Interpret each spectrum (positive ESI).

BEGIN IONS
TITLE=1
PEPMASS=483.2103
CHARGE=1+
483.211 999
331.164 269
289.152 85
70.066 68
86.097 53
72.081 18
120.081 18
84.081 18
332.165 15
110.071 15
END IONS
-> Small ions: 120.081 C8H10N+, 110.071 C5H8N3+, 86.097 C5H12N+, 84.081 C5H10N+, 72.081 C4H10N+, 70.066 C4H8N+. No confident formula. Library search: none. Eluted at 2.9 min.

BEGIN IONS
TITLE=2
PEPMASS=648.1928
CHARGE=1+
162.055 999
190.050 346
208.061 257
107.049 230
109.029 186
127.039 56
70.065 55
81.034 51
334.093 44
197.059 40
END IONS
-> C30H34NO15+; most likely C30H33NO15 as [M+H]+. No structure assigned. Confidence 0.79. Eluted at 2.9 min.
Peak formulas, by exact mass: 70.065: C4H8N+; 81.034: C5H5O+; 107.049: C7H7O+; 109.029: C6H5O2+; 127.039: C6H7O3+; 162.055: C9H8NO2+; 190.050: C10H8NO3+; 208.061: C10H10NO4+; 334.093: C16H16NO7+

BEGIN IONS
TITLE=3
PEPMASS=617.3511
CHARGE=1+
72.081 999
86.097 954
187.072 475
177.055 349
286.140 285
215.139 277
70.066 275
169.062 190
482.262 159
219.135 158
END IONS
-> Ion formula probably C27H49N6O10+. Another ion of the same compound would help confirm this. Confidence 0.75. Eluted at 3.0 min.
Peak formulas, by exact mass: 70.066: C4H8N+; 72.081: C4H10N+; 86.097: C5H12N+; 169.062: C7H9N2O3+; 177.055: C10H9O3+; 187.072: C7H11N2O4+; 215.139: C10H19N2O3+; 286.140: C12H20N3O5+; 482.262: C22H36N5O7+

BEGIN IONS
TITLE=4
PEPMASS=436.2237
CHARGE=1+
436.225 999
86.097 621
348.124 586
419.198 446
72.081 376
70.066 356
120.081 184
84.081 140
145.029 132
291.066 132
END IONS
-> C25H30N3O4+; most likely C25H29N3O4 as [M+H]+. No structure assigned. A better scan would help confirm this. Confidence 0.83. Eluted at 3.0 min.
Peak formulas, by exact mass: 70.066: C4H8N+; 72.081: C4H10N+; 84.081: C5H10N+; 86.097: C5H12N+; 120.081: C8H10N+; 145.029: C9H5O2+; 291.066: C18H11O4+; 348.124: C21H18NO4+ (loss of C4H12N2); 419.198: C25H27N2O4+ (loss of NH3); 436.225: precursor
Possible structures for C25H29N3O4 [M+H]+ (probability): Cadabicine, O=C1C=Cc2ccc(O)c(c2)Oc2ccc(cc2)C=CC(=O)NCCCNCCCCN1 17%; O=C1C=Cc2ccc(cc2)Oc2cc(ccc2O)C=CC(=O)NCCCNCCCCN1 (in silico) 5%; none of these 78%

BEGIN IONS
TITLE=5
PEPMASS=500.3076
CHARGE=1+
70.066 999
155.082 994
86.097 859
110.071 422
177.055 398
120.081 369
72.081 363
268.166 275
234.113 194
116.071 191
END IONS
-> Ion formula probably C23H42N5O7+. Confidence 0.80. Eluted at 3.0 min.
Peak formulas, by exact mass: 70.066: C4H8N+; 72.081: C4H10N+; 86.097: C5H12N+; 110.071: C5H8N3+; 116.071: C5H10NO2+; 120.081: C8H10N+; 155.082: C7H11N2O2+; 177.055: C10H9O3+; 234.113: C13H16NO3+; 268.166: C13H22N3O3+
Possible structures for C23H41N5O7 [M+H]+ (probability): CCC(C)C(NC(=O)C(NC(=O)C(CC(C)C)NC(=O)CNC(=O)C1CCCN1)C(C)O)C(=O)O (in silico) 5%; CCC(C)C(NC(=O)C(NC(=O)C(NC(=O)C1CCCN1C(=O)CN)C(C)O)C(C)CC)C(=O)O (in silico) 5%; CC(C)C(NC(=O)C(N)C(C)O)C(=O)N1CCCC1C(=O)N(C)CC(=O)N(C)C(C(=O)O)C(C)C 3%; none of these 87%

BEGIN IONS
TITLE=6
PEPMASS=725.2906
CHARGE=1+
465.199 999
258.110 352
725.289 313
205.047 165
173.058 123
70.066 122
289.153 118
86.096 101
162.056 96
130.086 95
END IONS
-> Ion formula probably C33H46KN6O10+. Another ion of the same compound would help confirm this. Confidence 0.66. Eluted at 3.1 min.
Peak formulas, by exact mass: 70.066: C4H8N+; 86.096: C5H12N+; 130.086: C6H12NO2+; 162.056: C9H8NO2+; 173.058: C6H14KO3+; 258.110: C10H21KNO4+; 725.289: precursor

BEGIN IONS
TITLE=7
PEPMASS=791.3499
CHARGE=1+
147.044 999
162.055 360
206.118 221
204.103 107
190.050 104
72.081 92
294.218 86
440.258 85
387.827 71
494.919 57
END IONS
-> Small ions: 72.081 C4H10N+. No confident formula. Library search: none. Eluted at 3.1 min.

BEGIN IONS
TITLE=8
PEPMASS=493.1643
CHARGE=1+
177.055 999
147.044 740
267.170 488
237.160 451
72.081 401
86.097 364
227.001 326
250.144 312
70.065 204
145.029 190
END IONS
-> Small ions: 86.097 C5H12N+, 72.081 C4H10N+, 70.065 C4H8N+. Tentative formulas, best first: C23H29N2O8S+ (100% of fragment height). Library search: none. Eluted at 3.1 min.

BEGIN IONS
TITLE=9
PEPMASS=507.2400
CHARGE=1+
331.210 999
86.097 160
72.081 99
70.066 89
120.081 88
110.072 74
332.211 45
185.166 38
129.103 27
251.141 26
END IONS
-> Neutral losses: C6H8O6 to 331.210. Small ions: 120.081 C8H10N+, 110.072 C5H8N3+, 86.097 C5H12N+, 72.081 C4H10N+, 70.066 C4H8N+. No confident formula. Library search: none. Eluted at 3.1 min.

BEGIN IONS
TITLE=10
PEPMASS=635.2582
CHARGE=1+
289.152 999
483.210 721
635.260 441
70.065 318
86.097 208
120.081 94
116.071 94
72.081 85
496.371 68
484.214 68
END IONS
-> Small ions: 120.081 C8H10N+, 116.071 C5H10NO2+, 86.097 C5H12N+, 72.081 C4H10N+, 70.065 C4H8N+. Tentative formulas, best first: C32H40N2NaO10+ (85% of fragment height). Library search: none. Eluted at 3.2 min.

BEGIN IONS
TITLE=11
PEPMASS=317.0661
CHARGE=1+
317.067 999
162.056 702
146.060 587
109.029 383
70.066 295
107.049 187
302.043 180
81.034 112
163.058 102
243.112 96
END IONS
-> Small ions: 109.029 C6H5O2+, 107.049 C7H7O+, 81.034 C5H5O+, 70.066 C4H8N+. No confident formula. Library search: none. Eluted at 3.2 min.

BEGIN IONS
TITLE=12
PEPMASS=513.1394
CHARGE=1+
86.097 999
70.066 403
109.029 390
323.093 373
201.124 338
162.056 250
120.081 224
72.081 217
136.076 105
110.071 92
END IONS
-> Small ions: 136.076 C8H10NO+, 120.081 C8H10N+, 110.071 C5H8N3+, 109.029 C6H5O2+, 86.097 C5H12N+, 72.081 C4H10N+, 70.066 C4H8N+. No confident formula. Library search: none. Eluted at 3.2 min.

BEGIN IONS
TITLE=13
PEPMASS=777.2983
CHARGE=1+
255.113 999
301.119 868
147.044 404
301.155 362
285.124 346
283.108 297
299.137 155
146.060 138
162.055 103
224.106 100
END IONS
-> No confident formula. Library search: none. Eluted at 3.2 min.

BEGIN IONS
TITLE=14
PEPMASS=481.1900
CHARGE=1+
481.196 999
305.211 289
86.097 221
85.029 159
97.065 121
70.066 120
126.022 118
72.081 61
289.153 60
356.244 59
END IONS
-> Small ions: 97.065 C6H9O+, 86.097 C5H12N+, 85.029 C4H5O2+, 72.081 C4H10N+, 70.066 C4H8N+. No confident formula. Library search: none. Eluted at 3.3 min.

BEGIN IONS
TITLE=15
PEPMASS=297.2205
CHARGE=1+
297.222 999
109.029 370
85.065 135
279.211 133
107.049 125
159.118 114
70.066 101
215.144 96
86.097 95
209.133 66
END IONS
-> Neutral losses: H2O to 279.211. Small ions: 159.118 C12H15+, 107.049 C7H7O+, 86.097 C5H12N+, 85.065 C5H9O+, 70.066 C4H8N+. No confident formula. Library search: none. Eluted at 3.3 min.

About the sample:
Sample origin: Mus musculus
Instrument: Q Exactive
Study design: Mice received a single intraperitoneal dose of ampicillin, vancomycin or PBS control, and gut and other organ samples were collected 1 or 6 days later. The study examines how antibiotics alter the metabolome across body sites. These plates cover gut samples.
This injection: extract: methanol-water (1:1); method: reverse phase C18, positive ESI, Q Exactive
Project: ABX 3D Mouse Plates 1-16
